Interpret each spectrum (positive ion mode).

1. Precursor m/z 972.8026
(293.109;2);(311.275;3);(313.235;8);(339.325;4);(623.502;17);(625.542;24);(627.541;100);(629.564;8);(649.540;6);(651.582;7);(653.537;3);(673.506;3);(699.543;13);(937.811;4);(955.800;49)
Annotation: The ion is C63H106NO6+. It comes off at 1642 s.

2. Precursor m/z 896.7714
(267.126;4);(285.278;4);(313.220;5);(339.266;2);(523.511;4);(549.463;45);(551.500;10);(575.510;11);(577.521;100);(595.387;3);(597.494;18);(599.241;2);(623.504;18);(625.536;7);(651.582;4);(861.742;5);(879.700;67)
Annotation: Likely formula C57H98O6 ([M+NH4]+, ion C57H102NO6+). It comes off at 1647 s.

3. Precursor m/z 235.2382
(118.123;100) <C6H16NO+ (loss of C6H15NO)>;(132.139;6) <C7H18NO+ (loss of C5H13NO)>
Annotation: Best ion formula, uncertain: C12H31N2O2+. Estimated probability 0.81. It comes off at 1649 s.

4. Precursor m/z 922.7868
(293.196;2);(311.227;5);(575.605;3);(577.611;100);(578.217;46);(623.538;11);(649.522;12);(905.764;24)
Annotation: The ion is C59H104NO6+. It comes off at 1652 s.

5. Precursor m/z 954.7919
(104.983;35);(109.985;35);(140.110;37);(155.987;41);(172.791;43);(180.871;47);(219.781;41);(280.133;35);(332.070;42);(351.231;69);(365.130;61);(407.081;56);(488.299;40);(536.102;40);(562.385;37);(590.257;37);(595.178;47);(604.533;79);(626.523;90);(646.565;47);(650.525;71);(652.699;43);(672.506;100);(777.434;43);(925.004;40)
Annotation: Best ion formula, uncertain: C63H104NO5+. This ion alone may not settle the call. It comes off at 1652 s.

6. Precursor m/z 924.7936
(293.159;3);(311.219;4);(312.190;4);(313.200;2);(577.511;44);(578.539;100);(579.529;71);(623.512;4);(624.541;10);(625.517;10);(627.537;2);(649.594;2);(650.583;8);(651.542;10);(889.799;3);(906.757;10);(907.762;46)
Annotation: Best ion formula, uncertain: C59H104NO6+. What was isolated is the M+2 isotope of that ion. It comes off at 1654 s.

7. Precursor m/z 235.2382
(118.123;100) <C6H16NO+ (loss of C6H15NO)>;(132.138;9) <C7H18NO+ (loss of C5H13NO)>
Annotation: Best ion formula, uncertain: C12H31N2O2+. Estimated probability 0.68. It comes off at 1660 s.

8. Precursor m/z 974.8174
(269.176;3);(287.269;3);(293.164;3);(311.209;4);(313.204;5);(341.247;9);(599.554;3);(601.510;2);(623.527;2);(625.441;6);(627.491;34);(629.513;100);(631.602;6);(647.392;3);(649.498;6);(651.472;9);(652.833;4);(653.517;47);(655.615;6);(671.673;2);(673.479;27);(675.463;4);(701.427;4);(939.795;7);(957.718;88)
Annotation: Best ion formula, uncertain: C63H108NO6+. It comes off at 1661 s.

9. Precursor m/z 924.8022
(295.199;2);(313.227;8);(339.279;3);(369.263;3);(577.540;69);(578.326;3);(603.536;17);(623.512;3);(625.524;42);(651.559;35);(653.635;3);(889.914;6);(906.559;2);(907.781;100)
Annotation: Best ion formula, uncertain: C59H106NO6+. This scan alone may not settle the call. It comes off at 1665 s.

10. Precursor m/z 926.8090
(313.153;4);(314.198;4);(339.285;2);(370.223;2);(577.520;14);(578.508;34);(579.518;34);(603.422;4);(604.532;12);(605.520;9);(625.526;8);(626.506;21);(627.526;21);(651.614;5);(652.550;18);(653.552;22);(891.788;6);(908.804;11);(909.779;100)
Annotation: Best ion formula, uncertain: C59H106NO6+. What was isolated is the M+2 isotope of that ion. Estimated probability 0.82. It comes off at 1666 s.

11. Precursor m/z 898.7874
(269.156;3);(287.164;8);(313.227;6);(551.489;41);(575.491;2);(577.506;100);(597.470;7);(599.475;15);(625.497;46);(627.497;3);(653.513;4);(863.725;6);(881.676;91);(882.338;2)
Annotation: Best ion formula, uncertain: C57H104NO6+. Much of the strong signal is not assigned to this ion. It comes off at 1668 s.

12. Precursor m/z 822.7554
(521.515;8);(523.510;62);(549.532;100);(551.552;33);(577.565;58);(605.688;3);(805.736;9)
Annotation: Best ion formula, uncertain: C51H100NO6+. This scan alone may not settle the call. It comes off at 1673 s.

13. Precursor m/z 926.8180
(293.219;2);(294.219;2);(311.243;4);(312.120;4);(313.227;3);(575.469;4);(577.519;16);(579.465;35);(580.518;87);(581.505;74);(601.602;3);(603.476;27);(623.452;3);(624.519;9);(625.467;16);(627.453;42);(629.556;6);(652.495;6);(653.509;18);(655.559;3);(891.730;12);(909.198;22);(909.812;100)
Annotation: The ion is C59H108NO6+. It comes off at 1683 s.

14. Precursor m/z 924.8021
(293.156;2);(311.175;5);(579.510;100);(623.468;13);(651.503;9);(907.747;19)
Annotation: The ion is C59H106NO6+. This scan alone may not settle the call. It comes off at 1687 s.

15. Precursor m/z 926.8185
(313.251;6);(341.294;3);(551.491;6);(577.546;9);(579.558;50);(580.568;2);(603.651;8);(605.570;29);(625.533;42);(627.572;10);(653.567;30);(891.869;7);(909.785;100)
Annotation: The ion is C59H108NO6+. It comes off at 1693 s.

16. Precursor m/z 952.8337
(295.162;2);(313.221;4);(339.332;2);(341.280;3);(369.228;2);(551.516;2);(577.552;5);(603.518;2);(605.581;58);(625.535;2);(631.620;2);(651.557;38) <C40H75O6+>;(653.559;29);(679.584;5);(917.842;7);(935.808;100) <C61H107O6+ (loss of NH3)>
Annotation: Best ion formula, uncertain: C61H110NO6+. This scan alone may not settle the call. Estimated probability 0.83. It comes off at 1694 s.

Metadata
Sample origin: Homo sapiens
Mass spectrometer: LTQ Orbitrap Velos
Strain: HEK293T-ACE2
Material: cells
Treatment: SARS-CoV-2 infection (USA-WA1/2020)
Study: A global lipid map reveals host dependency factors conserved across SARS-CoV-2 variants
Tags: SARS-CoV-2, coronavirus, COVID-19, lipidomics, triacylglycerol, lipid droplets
